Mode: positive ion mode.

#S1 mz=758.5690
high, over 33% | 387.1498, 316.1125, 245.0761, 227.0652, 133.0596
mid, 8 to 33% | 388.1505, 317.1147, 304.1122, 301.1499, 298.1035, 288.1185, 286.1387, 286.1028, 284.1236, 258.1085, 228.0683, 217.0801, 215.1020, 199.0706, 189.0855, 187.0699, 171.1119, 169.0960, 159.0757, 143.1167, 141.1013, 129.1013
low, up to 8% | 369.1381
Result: Not annotated. Elutes at 3.8 min.

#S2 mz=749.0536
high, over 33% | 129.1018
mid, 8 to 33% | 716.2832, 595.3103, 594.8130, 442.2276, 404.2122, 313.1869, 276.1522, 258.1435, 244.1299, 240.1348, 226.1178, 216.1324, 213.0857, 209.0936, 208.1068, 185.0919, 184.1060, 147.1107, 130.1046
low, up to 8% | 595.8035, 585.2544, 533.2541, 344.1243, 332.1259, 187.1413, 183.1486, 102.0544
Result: By mass alone: 102.0544 C4H8NO2+. Elutes at 3.7 min.

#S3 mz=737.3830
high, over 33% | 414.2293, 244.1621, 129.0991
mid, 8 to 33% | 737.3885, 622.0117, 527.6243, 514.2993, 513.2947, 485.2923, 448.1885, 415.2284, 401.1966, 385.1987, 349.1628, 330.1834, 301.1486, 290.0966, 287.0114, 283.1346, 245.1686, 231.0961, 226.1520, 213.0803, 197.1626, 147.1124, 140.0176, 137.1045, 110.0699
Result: No confident match or formula. Elutes at 3.5 min.

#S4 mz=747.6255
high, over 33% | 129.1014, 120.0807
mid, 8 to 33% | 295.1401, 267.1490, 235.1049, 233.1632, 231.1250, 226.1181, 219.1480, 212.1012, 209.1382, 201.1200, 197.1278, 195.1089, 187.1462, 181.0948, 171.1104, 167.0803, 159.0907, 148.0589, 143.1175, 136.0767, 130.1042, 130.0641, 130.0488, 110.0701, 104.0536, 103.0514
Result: By mass alone: 159.0907 C10H11N2+. Elutes at 6.1 min.

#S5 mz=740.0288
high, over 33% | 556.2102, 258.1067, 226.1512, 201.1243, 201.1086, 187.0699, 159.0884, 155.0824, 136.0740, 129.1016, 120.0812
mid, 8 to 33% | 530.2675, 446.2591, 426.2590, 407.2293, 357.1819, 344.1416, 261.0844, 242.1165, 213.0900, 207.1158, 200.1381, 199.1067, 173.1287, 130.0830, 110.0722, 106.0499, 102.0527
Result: By mass alone: 106.0499 C3H8NO3+. Elutes at 5.7 min.

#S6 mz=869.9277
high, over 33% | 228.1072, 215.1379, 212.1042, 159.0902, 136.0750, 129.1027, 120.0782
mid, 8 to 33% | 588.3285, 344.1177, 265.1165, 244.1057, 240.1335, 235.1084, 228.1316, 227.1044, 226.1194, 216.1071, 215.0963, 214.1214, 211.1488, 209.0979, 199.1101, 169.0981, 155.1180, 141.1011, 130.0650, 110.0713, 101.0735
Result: By mass alone: 155.1180 C8H15N2O+, 130.0650 C9H8N+. Elutes at 5.9 min.

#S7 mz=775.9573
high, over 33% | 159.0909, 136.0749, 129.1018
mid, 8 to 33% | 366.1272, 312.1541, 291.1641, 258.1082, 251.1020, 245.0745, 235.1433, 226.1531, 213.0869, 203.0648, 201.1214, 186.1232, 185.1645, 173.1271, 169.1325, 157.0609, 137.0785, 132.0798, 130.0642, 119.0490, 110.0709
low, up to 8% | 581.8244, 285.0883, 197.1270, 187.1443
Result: By mass alone: 159.0909 C10H11N2+, 132.0798 C9H10N+, 130.0642 C9H8N+. Elutes at 5.4 min.

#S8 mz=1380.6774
high, over 33% | 1033.4966 [C46H81O25+], 989.0540, 342.1304 [C19H20NO5+], 274.1352 [C20H18O+•], 260.1599, 204.0880, 200.1073 [C13H14NO+], 199.1122 [C14H15O+], 147.0763
mid, 8 to 33% | 1344.6427, 1275.3016, 1153.6116, 1051.9904, 1051.4912, 864.2982 [C33H54NO25+], 789.4293, 707.3445, 550.1736, 442.2188 [C25H32NO6+], 441.1957 [C18H33O12+], 389.2049 [C18H31NO8+•], 373.1408 [C24H21O4+], 288.1577 [C17H22NO3+], 214.1196, 169.0966, 163.0626 [C9H9NO2+•], 129.1039, 110.0720
Result: Ion formula probably C65H106NO30+. Elutes at 5.9 min.

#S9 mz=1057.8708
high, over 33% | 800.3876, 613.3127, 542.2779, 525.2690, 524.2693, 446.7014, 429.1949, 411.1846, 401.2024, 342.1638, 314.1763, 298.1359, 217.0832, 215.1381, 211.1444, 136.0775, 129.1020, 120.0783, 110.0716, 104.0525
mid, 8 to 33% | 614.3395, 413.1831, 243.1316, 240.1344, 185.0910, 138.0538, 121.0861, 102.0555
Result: By mass alone: 121.0861 C5H13O3+, 102.0555 C4H8NO2+. Elutes at 6.3 min.

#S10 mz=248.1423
high, over 33% | 231.1176 [C18H15+ (NH3 lost)], 216.0921 [C17H12+•], 215.0848, 191.0845 [C15H11+ (C3H7N lost)]
mid, 8 to 33% | 232.1246 [C18H16+•], 230.1082 [C18H14+•], 229.0965, 228.0910, 225.0419, 217.0952, 216.1431, 205.1016 [C16H13+ (C2H5N lost)], 204.0886, 203.0871, 202.0755 [C16H10+•], 192.0876, 191.1309, 179.0149, 178.0775 [C14H10+•], 168.9194, 165.1098, 153.0687 [C12H9+ (C6H9N lost)], 115.9593, 115.0547 [C9H7+]
low, up to 8% | 233.1276, 207.0329, 126.0811, 124.0847
Result: Ion formula probably C18H18N+. Elutes at 5.6 min.

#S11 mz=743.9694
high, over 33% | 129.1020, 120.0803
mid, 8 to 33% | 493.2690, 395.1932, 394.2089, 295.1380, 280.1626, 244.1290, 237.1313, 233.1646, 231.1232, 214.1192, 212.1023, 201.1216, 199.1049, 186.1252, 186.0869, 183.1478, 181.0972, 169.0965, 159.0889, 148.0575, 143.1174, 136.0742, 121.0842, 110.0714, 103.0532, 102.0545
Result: By mass alone: 102.0545 C4H8NO2+. Elutes at 5.9 min.

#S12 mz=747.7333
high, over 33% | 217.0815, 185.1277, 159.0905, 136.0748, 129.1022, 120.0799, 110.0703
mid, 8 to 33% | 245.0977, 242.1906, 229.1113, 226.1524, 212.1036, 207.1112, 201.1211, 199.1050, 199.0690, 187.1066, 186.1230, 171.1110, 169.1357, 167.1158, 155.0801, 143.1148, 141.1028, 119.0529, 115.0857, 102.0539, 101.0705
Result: Ranked ion formulas (unconfirmed): C48H95N2O3+ (60% of fragment height). Top candidate: [M+H]+ of C48H94N2O3. If C48H95N2O3+: peaks explained: 242.1906 C17H24N+, 201.1211 C9H17N2O3+, 187.1066 C8H15N2O3+, 185.1277 C9H17N2O2+, 171.1110 C8H15N2O2+, 159.0905 C10H11N2+, 155.0801 C7H11N2O2+, 141.1028 C7H13N2O+, 136.0748 C8H10NO+, 115.0857 C5H11N2O+, 102.0539 C4H8NO2+, 101.0705 C4H9N2O+. Elutes at 6.4 min.

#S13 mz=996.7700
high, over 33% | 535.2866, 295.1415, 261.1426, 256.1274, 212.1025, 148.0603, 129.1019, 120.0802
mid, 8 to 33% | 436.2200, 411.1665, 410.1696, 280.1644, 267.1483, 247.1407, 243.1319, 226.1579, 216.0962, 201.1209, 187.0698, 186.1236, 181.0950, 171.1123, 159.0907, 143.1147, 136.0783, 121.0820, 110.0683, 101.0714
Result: By mass alone: 159.0907 C10H11N2+, 101.0714 C4H9N2O+. Elutes at 6.1 min.

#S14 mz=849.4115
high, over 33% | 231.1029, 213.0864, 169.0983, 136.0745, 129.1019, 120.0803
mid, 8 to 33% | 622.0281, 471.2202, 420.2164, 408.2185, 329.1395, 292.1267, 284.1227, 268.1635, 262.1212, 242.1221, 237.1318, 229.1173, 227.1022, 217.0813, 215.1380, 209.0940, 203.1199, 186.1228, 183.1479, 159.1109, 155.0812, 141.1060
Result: No confident match or formula. Elutes at 5.7 min.

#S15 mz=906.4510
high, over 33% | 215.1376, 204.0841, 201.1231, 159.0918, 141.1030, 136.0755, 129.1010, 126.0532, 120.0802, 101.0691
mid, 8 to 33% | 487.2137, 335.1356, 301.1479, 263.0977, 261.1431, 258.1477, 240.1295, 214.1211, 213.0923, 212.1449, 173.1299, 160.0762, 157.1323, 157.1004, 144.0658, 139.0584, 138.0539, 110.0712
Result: By mass alone: 157.1004 C12H13+, 144.0658 C6H10NO3+. Elutes at 6.1 min.

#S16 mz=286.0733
high, over 33% | 227.0482 [C14H10ClN+•]
mid, 8 to 33% | 286.0743 [precursor], 270.0662, 269.0685 [C15H12ClN3+•], 268.0608 [C15H11ClN3+ (H2O lost)], 255.0702, 243.0493, 242.0597 [C14H11ClN2+•], 241.0529 [C14H10ClN2+ (CH3NO lost)], 233.0947 [C15H11N3+•], 229.0479, 228.0511, 212.0247 [C13H7ClN+ (C2H6N2O lost)], 208.0925, 206.0861, 192.0801 [C14H10N+ (CH3ClN2O lost)], 179.0372 [C9H8ClN2+], 166.0297 [C8H7ClN2+•], 140.0049
low, up to 8% | 266.8889, 204.1767, 201.1658, 187.0144, 168.9917, 152.9470, 146.8244, 137.9544, 108.0438 [C6H6NO+]
Result: C15H13ClN3O+; most likely C15H12ClN3O as [M+H]+. No structure assigned. Elutes at 4.2 min.
Possible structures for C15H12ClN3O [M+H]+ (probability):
  7-chloro-4-hydroxy-5-phenyl-3H-1,4-benzodiazepin-2-imine, N=C1CN(O)C(c2ccccc2)=c2cc(Cl)ccc2=N1 0.40
  ONC1=Nc2ccc(Cl)cc2C(c2ccccc2)=NC1 0.07
  none of these 0.53

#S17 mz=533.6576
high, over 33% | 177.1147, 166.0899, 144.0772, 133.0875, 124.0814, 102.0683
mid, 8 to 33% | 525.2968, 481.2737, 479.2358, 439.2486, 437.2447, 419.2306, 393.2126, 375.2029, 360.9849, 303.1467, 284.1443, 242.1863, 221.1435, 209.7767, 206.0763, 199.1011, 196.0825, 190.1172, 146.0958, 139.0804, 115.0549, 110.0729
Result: By mass alone: 146.0958 C10H12N+, 115.0549 C9H7+. Elutes at 5.4 min.

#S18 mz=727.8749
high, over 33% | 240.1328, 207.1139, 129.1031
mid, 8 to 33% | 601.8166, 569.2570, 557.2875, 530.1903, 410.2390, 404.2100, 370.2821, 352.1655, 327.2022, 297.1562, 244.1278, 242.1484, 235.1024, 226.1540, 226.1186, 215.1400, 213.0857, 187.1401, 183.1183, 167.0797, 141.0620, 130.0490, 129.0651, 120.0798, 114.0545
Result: By mass alone: 130.0490 C5H8NO3+, 129.0651 C5H9N2O2+, 114.0545 C5H8NO2+. Elutes at 3.8 min.

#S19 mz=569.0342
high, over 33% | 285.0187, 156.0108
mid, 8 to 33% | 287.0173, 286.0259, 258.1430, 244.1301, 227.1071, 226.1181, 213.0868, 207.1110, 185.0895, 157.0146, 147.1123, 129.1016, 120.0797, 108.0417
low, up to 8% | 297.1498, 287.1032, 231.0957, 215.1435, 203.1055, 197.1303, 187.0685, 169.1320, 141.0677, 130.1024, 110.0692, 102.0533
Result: Composition C20H19Cl2N8O4S2+; not identified further. A better scan would help confirm this. Elutes at 3.6 min.

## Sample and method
Organism: Homo sapiens
MS platform: maXis
Method: aqueous extract, maXis
Material: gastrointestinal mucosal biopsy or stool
Study: Human dataset
Tags: Human, Gastrointestinal tract
